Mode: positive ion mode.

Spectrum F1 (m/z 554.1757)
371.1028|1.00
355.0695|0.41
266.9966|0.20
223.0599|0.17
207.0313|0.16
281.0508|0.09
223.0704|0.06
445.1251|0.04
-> Reads as siloxane background ion. Confidence 0.95. Elutes at 3.0 min.

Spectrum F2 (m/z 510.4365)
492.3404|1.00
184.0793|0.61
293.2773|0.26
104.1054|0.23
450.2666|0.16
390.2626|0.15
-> The ion is C27H60NO7+. This scan alone may not settle the call. Elutes at 3.0 min.

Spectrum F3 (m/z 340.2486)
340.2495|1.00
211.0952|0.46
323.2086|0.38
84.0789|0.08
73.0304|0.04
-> Tentative composition C19H34NO4+. This scan alone may not settle the call. Elutes at 3.1 min.

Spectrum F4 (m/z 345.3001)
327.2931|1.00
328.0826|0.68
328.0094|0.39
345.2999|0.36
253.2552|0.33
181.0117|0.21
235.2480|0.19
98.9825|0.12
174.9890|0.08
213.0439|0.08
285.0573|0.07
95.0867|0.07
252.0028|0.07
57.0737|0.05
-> Tentative composition C20H41O4+. This scan alone may not settle the call. Elutes at 3.1 min.

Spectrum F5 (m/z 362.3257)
327.2894|1.00 C20H39O3+
345.3010|0.75 C20H41O4+
253.2530|0.25 C17H33O+
283.2650|0.23 C18H35O2+
362.3296|0.20 C20H44NO4+ precursor
271.2638|0.07 C17H35O2+
57.0721|0.04
95.0875|0.03
85.1008|0.03
81.0697|0.02
71.0873|0.02
97.1005|0.02
137.1326|0.02
109.1035|0.02
-> Likely the lipid MG 17:0 (C20H40O4, [M+NH4]+). Confidence 0.82. Elutes at 3.1 min.

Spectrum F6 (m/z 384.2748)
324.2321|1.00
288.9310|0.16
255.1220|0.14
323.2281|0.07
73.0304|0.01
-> Candidate ion formulas, none certain: C21H38NO5+ (score 0.34, explains 64%). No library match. Elutes at 3.1 min.

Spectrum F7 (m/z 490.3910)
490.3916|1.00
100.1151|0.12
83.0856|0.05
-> Tentative composition C30H52NO4+. This scan alone may not settle the call. Elutes at 3.1 min.

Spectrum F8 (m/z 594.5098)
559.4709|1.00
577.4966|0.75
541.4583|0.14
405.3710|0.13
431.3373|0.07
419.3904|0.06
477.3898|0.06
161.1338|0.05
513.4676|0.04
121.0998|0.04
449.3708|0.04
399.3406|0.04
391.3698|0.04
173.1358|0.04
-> Tentative composition C36H68NO5+. Elutes at 3.1 min.

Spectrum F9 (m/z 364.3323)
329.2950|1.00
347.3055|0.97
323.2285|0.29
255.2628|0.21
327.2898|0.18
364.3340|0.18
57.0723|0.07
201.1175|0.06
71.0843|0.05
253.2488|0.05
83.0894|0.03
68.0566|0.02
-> Tentative composition C20H44NO4+. What was isolated is the M+2 isotope of that ion. Confidence 0.61. Elutes at 3.2 min.

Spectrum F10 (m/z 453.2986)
327.2902|1.00 C20H39O3+
435.2856|0.75
368.2761|0.11
453.2946|0.11 C22H46O7P+ precursor
271.2585|0.06
57.0750|0.05
221.0197|0.04
-> C22H46O7P+; most likely C22H45O7P as [M+H]+. No structure assigned. This scan alone may not settle the call. Confidence 0.76. Elutes at 3.2 min.
Possible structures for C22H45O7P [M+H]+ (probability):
CCCCCCCCCCCCCCCCC(=O)OCC(O)COP(=O)(OC)OC (in silico), p=0.11
something else, p=0.89

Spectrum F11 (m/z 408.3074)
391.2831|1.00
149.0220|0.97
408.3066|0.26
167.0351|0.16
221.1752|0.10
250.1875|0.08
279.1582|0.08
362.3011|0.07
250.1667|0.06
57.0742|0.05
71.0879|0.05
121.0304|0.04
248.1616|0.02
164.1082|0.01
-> Losses from the precursor: NH3 to 391.2831. Candidate ion formulas, none certain: C22H43NNaO4+ (score 0.13, explains 68%). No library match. Elutes at 3.3 min.

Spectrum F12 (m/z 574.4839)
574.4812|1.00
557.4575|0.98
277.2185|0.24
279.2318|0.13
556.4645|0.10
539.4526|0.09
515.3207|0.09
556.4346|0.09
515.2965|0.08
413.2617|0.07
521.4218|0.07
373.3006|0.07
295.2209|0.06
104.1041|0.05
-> Losses from the precursor: NH3 to 557.4575. Candidate ion formulas, none certain: C36H64NO4+ (score 0.79, explains 48%). Top candidate: [M+NH4]+ of C36H60O4. If C36H64NO4+: peaks explained: 557.4575 C36H61O4+, 279.2318 C18H31O2+, 277.2185 C18H29O2+. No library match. Elutes at 3.4 min.

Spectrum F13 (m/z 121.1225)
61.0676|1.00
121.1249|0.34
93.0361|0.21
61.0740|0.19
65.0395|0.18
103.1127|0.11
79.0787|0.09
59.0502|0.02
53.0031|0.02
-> Tentative composition C6H17O2+. Much of the strong signal is not assigned to this ion. Elutes at 3.4 min.

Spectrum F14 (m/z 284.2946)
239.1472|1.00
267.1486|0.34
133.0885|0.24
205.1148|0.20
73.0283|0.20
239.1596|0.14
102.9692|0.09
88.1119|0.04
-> Tentative composition C18H38NO+. Elutes at 3.4 min.

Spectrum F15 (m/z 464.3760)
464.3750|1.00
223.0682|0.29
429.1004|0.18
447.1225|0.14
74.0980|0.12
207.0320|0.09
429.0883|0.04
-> Reads as siloxane background ion. This scan alone may not settle the call. Confidence 0.92. Elutes at 3.4 min.

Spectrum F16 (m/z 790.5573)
790.5629|1.00 C42H81NO10P+ precursor
772.5504|0.21 C42H79NO9P+
184.0729|0.18 C5H15NO4P+
730.3928|0.05
125.0023|0.01
-> C42H81NO10P+; most likely C42H80NO10P as [M+H]+. No structure assigned. Likely class: Glycerophospholipids. Confidence 0.76. Elutes at 3.4 min.

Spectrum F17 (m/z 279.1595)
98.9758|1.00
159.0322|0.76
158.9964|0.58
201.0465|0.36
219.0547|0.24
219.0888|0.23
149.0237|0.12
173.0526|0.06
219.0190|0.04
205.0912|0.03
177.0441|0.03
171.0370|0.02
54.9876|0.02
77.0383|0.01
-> Tentative composition C16H23O4+. Possibly formed in the source. Much of the strong signal is not assigned to this ion. Elutes at 3.5 min.

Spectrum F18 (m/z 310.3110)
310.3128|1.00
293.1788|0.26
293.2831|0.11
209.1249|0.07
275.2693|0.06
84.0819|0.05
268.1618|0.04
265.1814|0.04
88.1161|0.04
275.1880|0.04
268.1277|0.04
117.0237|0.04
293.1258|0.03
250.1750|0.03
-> Tentative composition C20H40NO+. Elutes at 3.6 min.

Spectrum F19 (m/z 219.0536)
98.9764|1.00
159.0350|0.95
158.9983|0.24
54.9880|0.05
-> Reads as metal adduct ion. Confidence 0.60. Elutes at 3.6 min.

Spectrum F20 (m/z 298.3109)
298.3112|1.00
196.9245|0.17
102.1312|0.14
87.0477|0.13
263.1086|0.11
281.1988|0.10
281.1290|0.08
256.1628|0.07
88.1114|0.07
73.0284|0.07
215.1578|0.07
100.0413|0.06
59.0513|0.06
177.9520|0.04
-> Tentative composition C19H40NO+. Elutes at 3.6 min.

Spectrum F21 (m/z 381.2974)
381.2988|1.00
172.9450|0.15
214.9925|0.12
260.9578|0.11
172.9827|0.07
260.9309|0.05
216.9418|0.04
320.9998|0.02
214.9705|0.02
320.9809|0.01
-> Tentative composition C21H42NaO4+. Another ion of the same compound would help confirm this. Elutes at 3.6 min.

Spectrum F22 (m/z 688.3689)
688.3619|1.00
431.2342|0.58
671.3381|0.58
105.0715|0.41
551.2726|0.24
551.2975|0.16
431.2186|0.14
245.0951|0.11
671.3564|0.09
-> Low-mass fragments fit 105.0715 C8H9+. Candidate ion formulas, none certain: C32H59NNaO11S+ (score 0.18, explains 93%). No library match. Elutes at 3.6 min.

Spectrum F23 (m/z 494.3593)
494.3630|1.00 C25H53NO6P+ precursor
322.3473|0.24 C22H44N+
340.3578|0.14 C22H46NO+
102.1274|0.07 C6H16N+
476.3712|0.05
476.3450|0.03
184.0692|0.03
103.1301|0.03
-> Likely the lipid LPE O-20:1 (C25H52NO6P, [M+H]+). Confidence 0.85. Elutes at 3.8 min.

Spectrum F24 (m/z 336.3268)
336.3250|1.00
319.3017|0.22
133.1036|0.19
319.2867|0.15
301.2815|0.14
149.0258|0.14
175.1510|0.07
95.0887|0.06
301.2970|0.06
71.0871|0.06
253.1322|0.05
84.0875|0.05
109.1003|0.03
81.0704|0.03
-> The ion is C22H42NO+. This scan alone may not settle the call. Elutes at 3.8 min.

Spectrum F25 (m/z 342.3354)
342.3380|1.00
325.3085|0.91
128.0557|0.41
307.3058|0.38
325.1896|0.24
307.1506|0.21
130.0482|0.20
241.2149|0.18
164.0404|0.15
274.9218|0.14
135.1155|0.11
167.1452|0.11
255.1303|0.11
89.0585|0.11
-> The ion is C21H44NO2+. This scan alone may not settle the call. Elutes at 4.0 min.

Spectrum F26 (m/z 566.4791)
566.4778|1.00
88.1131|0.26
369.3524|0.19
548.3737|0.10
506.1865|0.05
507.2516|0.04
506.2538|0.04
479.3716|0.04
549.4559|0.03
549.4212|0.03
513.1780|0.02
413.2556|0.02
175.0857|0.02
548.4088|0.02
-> Tentative composition C34H64NO5+. Elutes at 4.2 min.

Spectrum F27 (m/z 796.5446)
796.5501|1.00 C44H79NO9P+ precursor
778.5383|0.45 C44H77NO8P+
184.0735|0.18 C5H15NO4P+
737.4839|0.04
737.4578|0.02
613.4673|0.02
613.4941|0.02
613.4786|0.01
751.3116|0.01
744.4816|0.01
736.2515|0.01
637.4780|0.01
633.1719|0.01
405.2556|0.01
-> C44H79NO9P+; most likely C44H78NO9P as [M+H]+. No structure assigned. Confidence 0.75. Elutes at 4.3 min.

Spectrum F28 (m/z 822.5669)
804.5555|1.00 C46H79NO8P+
822.5667|0.82 C46H81NO9P+ precursor
184.0737|0.23 C5H15NO4P+
763.4927|0.01
-> Likely the lipid PC 38:6;O (C46H80NO9P, [M+H]+). Confidence 0.83. Elutes at 4.3 min.

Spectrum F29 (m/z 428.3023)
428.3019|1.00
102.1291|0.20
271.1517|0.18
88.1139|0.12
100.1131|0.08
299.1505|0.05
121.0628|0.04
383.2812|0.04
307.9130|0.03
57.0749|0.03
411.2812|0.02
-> Losses from the precursor: CH3NO to 383.2812. Low-mass fragments fit 102.1291 C6H16N+, 100.1131 C6H14N+. No confident formula. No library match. Elutes at 4.3 min.

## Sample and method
Method: QTOF positive mode
Run type: pooled QC
Dataset: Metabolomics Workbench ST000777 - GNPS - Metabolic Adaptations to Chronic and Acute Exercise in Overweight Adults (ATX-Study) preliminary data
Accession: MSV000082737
